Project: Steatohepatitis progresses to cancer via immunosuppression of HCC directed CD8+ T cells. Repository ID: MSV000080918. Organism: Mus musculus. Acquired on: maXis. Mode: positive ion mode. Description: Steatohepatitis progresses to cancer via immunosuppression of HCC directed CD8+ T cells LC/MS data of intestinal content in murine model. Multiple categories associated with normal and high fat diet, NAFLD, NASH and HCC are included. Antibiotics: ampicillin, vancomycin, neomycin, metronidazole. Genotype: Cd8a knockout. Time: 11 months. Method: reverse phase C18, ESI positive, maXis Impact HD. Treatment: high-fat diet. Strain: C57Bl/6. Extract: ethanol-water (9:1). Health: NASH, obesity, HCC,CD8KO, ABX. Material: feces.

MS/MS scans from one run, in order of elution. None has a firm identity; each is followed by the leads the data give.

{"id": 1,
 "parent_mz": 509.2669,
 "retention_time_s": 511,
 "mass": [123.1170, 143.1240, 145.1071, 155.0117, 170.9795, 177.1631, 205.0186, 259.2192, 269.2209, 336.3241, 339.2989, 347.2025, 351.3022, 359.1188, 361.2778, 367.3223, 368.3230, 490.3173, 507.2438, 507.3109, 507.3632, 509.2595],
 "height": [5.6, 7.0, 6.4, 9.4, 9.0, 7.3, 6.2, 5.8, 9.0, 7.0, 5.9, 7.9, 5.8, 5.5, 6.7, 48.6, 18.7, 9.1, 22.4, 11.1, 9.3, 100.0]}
By mass alone: 123.1170 C9H15+. No confident formula. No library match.

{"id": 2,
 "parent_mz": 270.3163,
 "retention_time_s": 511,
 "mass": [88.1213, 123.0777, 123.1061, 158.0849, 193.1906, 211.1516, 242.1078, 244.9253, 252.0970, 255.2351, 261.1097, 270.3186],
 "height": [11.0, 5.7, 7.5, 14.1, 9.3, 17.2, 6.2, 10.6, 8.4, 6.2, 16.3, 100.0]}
Tentative composition C18H40N+. This scan alone may not settle the call.

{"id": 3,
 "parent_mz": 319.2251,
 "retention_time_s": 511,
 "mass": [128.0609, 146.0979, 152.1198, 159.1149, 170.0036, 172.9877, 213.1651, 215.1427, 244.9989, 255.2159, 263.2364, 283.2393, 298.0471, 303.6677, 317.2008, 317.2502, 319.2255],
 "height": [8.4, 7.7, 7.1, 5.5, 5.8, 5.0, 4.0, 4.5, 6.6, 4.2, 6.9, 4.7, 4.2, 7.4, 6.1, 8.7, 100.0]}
Tentative composition C20H31O3+. This scan alone may not settle the call.
